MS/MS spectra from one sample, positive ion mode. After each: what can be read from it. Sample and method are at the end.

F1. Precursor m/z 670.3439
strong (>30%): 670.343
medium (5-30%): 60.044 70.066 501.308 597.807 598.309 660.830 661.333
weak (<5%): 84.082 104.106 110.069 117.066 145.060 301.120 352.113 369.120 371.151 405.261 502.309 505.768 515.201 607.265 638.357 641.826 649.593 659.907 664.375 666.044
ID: Low-mass fragments fit 145.060 C5H9N2O3+, 117.066 C4H9N2O2+, 104.106 C5H14NO+, 70.066 C4H8N+, 60.044 C2H6NO+. Formula: undetermined. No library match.

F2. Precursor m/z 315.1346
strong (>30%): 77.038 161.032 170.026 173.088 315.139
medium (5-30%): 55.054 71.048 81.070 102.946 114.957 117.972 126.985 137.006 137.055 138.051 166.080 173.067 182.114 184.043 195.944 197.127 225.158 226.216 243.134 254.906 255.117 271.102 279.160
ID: Low-mass fragments fit 81.070 C6H9+, 77.038 C6H5+, 55.054 C4H7+. Formula: undetermined. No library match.

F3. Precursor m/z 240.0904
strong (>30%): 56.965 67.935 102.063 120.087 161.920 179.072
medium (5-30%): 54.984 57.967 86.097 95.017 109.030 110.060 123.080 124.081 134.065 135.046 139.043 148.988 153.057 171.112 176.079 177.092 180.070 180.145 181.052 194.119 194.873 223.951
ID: Neutral losses: C2H4O2 to 180.070. Low-mass fragments fit 86.097 C5H12N+. Formula: undetermined. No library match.

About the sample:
Sample origin: Homo sapiens
Acquired on: 6545 Q-TOF LC/MS
Project: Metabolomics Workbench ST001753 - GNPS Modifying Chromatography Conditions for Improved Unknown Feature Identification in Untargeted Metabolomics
